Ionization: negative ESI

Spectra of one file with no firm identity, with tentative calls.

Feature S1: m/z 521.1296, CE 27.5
strong (>30%): 59.0137 [C2H3O2-] 61.9882 108.0216 [C6H4O2-•] 152.0114 [C7H4O4-•] 373.2590 399.0926 [C17H19O11-] 521.1296 [precursor]
medium (5-30%): 71.0138 [C3H3O2-] 101.0244 [C4H5O3-] 109.0295 [C6H5O2-] 113.0246 [C5H5O3-] 121.0295 [C7H5O2-] 153.0193 [C7H5O4-] 166.0270 [C8H6O4-•] 181.0505 [C9H9O4-] 243.1600 299.0561 [C16H11O6-] 343.2480
Which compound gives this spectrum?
Best ion formula, uncertain: C24H25O13-.

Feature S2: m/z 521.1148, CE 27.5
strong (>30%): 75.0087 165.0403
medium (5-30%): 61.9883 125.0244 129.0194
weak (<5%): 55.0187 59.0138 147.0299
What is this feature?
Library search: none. No formula scored well. Small ions: 125.0244 C6H5O3-, 75.0087 C2H3O3-.

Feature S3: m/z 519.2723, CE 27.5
strong (>30%): 78.9590 [O3P-] 152.9958 [C3H6O5P-]
medium (5-30%): 96.9695 [H2O4P-] 519.2720 [precursor]
weak (<5%): 171.0066 [C3H8O6P-]
Annotation?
C25H44O9P-; most likely C25H45O9P as [M-H]-. No structure assigned. Class: Glycerophospholipids.

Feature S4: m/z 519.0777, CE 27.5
strong (>30%): 85.0295 [C4H5O2-] 87.0087 [C3H3O3-] 209.0303 [C6H9O8-] 223.0763 [C15H11O2-] 267.0658 [C16H11O4-] 399.0718 [C20H15O9-] 431.0978 [C21H19O10- (loss of C2O4)] 475.0871
medium (5-30%): 75.0087 [C2H3O3-] 191.0198 [C6H7O7-] 195.0819 [C14H11O-] 222.0680 239.0711 [C15H11O3-] 249.0914 293.0450 [C17H9O5-] 293.0811 309.0762 337.0716 [C19H13O6-]
Best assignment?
Best ion formula, uncertain: C23H19O14-.

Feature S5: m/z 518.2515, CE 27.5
strong (>30%): 78.9590 [O3P-] 152.9957 [C3H6O5P-]
medium (5-30%): 96.9696 [H2O4P-] 431.2196 [C21H36O7P- (loss of C3H5NO2)] 518.2507 [precursor]
weak (<5%): 171.0064 [C3H8O6P-]
Which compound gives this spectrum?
Tentatively the lipid LPS 18:3 (C24H42NO9P, [M-H]-).

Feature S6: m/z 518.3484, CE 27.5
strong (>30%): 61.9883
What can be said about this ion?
Best ion formula, uncertain: C30H48NO6-.

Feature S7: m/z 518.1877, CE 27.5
strong (>30%): 59.0138 [C2H3O2-] 61.9883
medium (5-30%): 71.0138 [C3H3O2-] 73.0295 [C3H5O2-] 101.0244 [C4H5O3-] 113.0244 [C5H5O3-] 161.0454 [C6H9O5-] 255.0293 271.0245 300.0274 315.0509
weak (<5%): 83.0138 [C4H3O2-] 85.0296 89.0244 149.0460 243.0291 299.0202 399.2386
What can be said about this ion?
Best ion formula, uncertain: C22H32NO13-.

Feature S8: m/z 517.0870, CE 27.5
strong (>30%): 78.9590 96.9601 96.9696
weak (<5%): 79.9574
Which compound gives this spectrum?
Likely inorganic or metal-containing ion.

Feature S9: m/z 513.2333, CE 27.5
strong (>30%): 59.0137 [C2H3O2-] 69.0345 [C4H5O-] 185.0089 [C7H5O6-]
medium (5-30%): 71.0137 [C3H3O2-] 85.0294 [C4H5O2-] 87.0086 [C3H3O3-] 97.0294 [C5H5O2-] 99.0088 [C4H3O3-] 101.0244 [C4H5O3-] 113.0244 [C5H5O3-] 129.0193 [C5H5O4-] 141.0193 [C6H5O4-] 149.0607 [C9H9O2-] 193.0510 [C10H9O4-] 205.0352 [C7H9O7-] 219.0297 [C11H7O5-] 495.1904 513.2311 [precursor]
What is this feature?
Best ion formula, uncertain: C25H37O11-.

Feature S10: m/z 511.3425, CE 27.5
strong (>30%): 283.2641 [C18H35O2-] 437.3418 [C30H45O2- (loss of C2H2O3)] 439.3571 483.3472 [C31H47O4- (loss of CO)]
medium (5-30%): 60.9930 [CHO3-] 78.9589 152.9958 438.3447 440.3608 457.3687
weak (<5%): 71.0501 96.9597 284.2670 421.3059 421.3553 480.3822 484.3533 501.3596
Annotation?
Best ion formula, uncertain: C32H47O5-.
Possible structures for C32H48O5 [M-H]- (probability): CC1CCC2(C)CCC3(C)C(=CC(=O)C4C5(C)CCC(COC=O)C(C)(C(=O)O)C5CCC43C)C2C1C: 0.12 | other: 0.88

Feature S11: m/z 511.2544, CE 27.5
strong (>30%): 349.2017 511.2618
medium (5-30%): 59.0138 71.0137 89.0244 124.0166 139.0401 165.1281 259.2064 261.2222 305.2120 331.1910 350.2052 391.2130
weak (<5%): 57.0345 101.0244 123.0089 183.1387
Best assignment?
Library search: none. No formula scored well. Losses from the precursor: C6H10O5 to 349.2017, C6H12O6 to 331.1910. Small ions: 139.0401 C7H7O3-, 89.0244 C3H5O3-, 71.0137 C3H3O2-, 59.0138 C2H3O2-.

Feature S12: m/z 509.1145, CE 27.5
strong (>30%): 88.9880 [C2HO4-]
medium (5-30%): 60.9930 [CHO3-] 87.0088 [C3H3O3-] 89.0244 [C3H5O3-] 125.0245 [C6H5O3-]
weak (<5%): 59.0137 75.0087 96.9601 377.0504
Identity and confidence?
Best ion formula, uncertain: C19H25O16-.

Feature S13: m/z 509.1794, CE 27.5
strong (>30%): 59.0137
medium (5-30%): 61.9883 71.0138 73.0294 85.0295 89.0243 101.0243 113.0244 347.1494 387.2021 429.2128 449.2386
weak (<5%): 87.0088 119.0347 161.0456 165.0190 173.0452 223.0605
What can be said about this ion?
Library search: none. No formula scored well. Small ions: 113.0244 C5H5O3-, 101.0243 C4H5O3-, 89.0243 C3H5O3-, 85.0295 C4H5O2-, 73.0294 C3H5O2-, 71.0138 C3H3O2-, 59.0137 C2H3O2-.

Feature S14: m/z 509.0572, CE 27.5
strong (>30%): 87.0087 [C3H3O3-]
medium (5-30%): 75.0087 [C2H3O3-] 166.0514 203.0345 [C11H7O4-] 204.0425 217.0500 245.0450 246.0541 271.0605 377.0511 [C17H13O10-] 393.0825 [C18H17O10-] 509.0572 [precursor]
weak (<5%): 59.0137 [C2H3O2-] 88.9880 130.9986 229.0500 359.0772 [C18H15O8-] 375.1305
Which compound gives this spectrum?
Best ion formula, uncertain: C21H17O15-.

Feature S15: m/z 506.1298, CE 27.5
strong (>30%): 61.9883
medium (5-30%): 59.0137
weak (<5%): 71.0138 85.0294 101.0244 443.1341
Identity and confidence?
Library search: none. Candidate ion formulas, none certain: C23H24NO12- (score 0.69, explains 100%); C16H29NO15P- (score 0.11, explains 100%). Small ions: 59.0137 C2H3O2-.

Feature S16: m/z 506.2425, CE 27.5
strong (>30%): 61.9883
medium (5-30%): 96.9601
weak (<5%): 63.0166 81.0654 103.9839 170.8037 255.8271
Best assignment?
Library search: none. Candidate ion formulas, none certain: C23H40NO9S- (score 0.09, explains 59%).

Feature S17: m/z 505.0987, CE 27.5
strong (>30%): 147.0451 [C9H7O2-] 149.0607 [C9H9O2-] 191.0350 [C10H7O4-] 237.0401 [C11H9O6-]
medium (5-30%): 59.0137 [C2H3O2-] 71.0138 [C3H3O2-] 87.0088 [C3H3O3-] 119.0501 [C8H7O-] 129.0346 [C9H5O-] 193.0504 [C10H9O4-] 267.0490 285.0767 [C16H13O5-] 311.0917 461.0732 [C21H17O12- (loss of C2H4O)]
weak (<5%): 159.0448 [C10H7O2-] 293.0812 355.0802 417.0821 [C20H17O10- (loss of C3H4O3)]
Which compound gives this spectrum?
C23H21O13-; most likely C23H22O13 as [M-H]-. No structure assigned.

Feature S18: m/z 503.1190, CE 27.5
strong (>30%): 255.0296 283.0244 284.0320 298.0478 [C16H10O6-•] 299.0557 [C16H11O6-] 503.1189 [precursor]
medium (5-30%): 59.0138 [C2H3O2-] 71.0137 [C3H3O2-] 136.9878 211.0397 [C13H7O3-] 227.0346 [C13H7O4-] 240.0424 285.0367 300.0593 341.0663 [C18H13O7-] 488.0967
weak (<5%): 87.0086 [C3H3O3-] 239.0355
Best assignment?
Tentatively Rhamnocitrin 3-(6''-acetylglucoside), COc1cc(O)c2c(=O)c(OC3OC(COC(C)=O)C(O)C(O)C3O)c(-c3ccc(O)cc3)oc2c1 or a related isomer (C24H24O12, [M-H]-).
Possible structures for C24H24O12 [M-H]- (probability): Rhamnocitrin 3-(6''-acetylglucoside), COc1cc(O)c2c(=O)c(OC3OC(COC(C)=O)C(O)C(O)C3O)c(-c3ccc(O)cc3)oc2c1: 0.05 | COc1ccc(-c2oc3cc(O)cc(O)c3c(=O)c2OC2OC(COC(C)=O)C(O)C(O)C2O)cc1 (in silico): 0.05 | COc1ccc(-c2oc3cc(OC4OC(COC(C)=O)C(O)C(O)C4O)cc(O)c3c(=O)c2O)cc1: 0.04 | other: 0.86

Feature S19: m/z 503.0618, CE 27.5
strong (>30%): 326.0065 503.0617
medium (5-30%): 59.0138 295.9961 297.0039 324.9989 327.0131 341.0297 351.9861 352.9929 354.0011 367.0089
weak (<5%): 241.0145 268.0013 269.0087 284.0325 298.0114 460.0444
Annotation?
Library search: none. Candidate ion formulas, none certain: C18H19N2O13S- (score 0.14, explains 100%). Small ions: 59.0138 C2H3O2-.

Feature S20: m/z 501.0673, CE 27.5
strong (>30%): 147.0452 [C9H7O2-] 191.0350 [C10H7O4-]
medium (5-30%): 61.9882 85.0295 [C4H5O2-] 119.0502 [C8H7O-] 129.0346 [C9H5O-] 161.0242 [C9H5O3-] 191.0559 267.0506 [C12H11O7-] 327.0870
weak (<5%): 59.0138 93.0345 [C6H5O-] 130.0422 146.0369 148.0482 163.0399 189.0185 232.0009
Annotation?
Best ion formula, uncertain: C23H17O13-.

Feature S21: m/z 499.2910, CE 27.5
strong (>30%): 59.0138 [C2H3O2-] 277.2171 [C18H29O2-]
medium (5-30%): 71.0138 [C3H3O2-] 113.0244 [C5H5O3-] 278.2203 291.2329 [C19H31O2-]
weak (<5%): 89.0244 101.0244 161.0452 319.2271
Which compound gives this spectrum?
Best ion formula, uncertain: C26H43O9-.

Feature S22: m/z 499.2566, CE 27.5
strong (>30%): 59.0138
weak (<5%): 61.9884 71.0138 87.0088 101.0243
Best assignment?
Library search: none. Candidate ion formulas, none certain: C26H35N4O6- (score 0.39, explains 91%); C25H39O10- (score 0.20, explains 84%). Small ions: 59.0138 C2H3O2-.

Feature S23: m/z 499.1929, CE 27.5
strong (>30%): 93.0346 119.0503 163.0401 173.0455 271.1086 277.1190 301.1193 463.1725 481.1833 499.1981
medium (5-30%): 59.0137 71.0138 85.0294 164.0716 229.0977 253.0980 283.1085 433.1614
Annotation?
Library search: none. Candidate ion formulas, none certain: C22H31N2O11- (score 0.79, explains 91%). Assuming C22H31N2O11-: assigned ions: 481.1833 C22H29N2O10-, 463.1725 C22H27N2O9-, 433.1614 C21H25N2O8-, 301.1193 C16H17N2O4-, 277.1190 C14H17N2O4-, 271.1086 C15H15N2O3-, 253.0980 C15H13N2O2-, 229.0977 C13H13N2O2-, 173.0455 C7H9O5-, 164.0716 C9H10NO2-, 163.0401 C9H7O3-, 119.0503 C8H7O-, 93.0346 C6H5O-, 85.0294 C4H5O2-, 71.0138 C3H3O2-, 59.0137 C2H3O2-. Losses from the precursor: H2O to 481.1833, 2 H2O to 463.1725.

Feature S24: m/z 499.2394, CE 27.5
strong (>30%): 59.0138 [C2H3O2-] 71.0138 [C3H3O2-] 85.0295 [C4H5O2-] 209.0302 [C6H9O8-] 439.2181 [C19H35O11- (loss of C2H4O2)]
medium (5-30%): 57.0345 [C3H5O-] 73.0295 [C3H5O2-] 83.0139 [C4H3O2-] 89.0244 [C3H5O3-] 101.0244 [C4H5O3-] 113.0244 [C5H5O3-] 129.0193 [C5H5O4-] 131.0348 [C5H7O4-] 191.0199 [C6H7O7-] 193.0503 [C10H9O4-] 205.0353 [C7H9O7-] 307.1760 [C14H27O7-] 440.2216
What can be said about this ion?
C21H39O13-; most likely C19H36O11 as [M+CH3COO]-. No structure assigned. Class: Fatty Acyls.

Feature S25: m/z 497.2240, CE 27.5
strong (>30%): 59.0138 [C2H3O2-] 71.0138 [C3H3O2-] 437.2025 [C19H33O11- (loss of C2H4O2)]
medium (5-30%): 61.9883 73.0295 [C3H5O2-] 85.0295 [C4H5O2-] 89.0244 [C3H5O3-] 99.0089 [C4H3O3-] 101.0244 [C4H5O3-] 113.0244 [C5H5O3-] 131.0352 [C5H7O4-] 149.0456 [C5H9O5-] 161.0456 [C6H9O5-] 166.0507 305.1606 [C14H25O7-] 333.0401 372.0913 438.2057
What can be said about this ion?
C21H37O13-; most likely C19H34O11 as [M+CH3COO]-. No structure assigned.
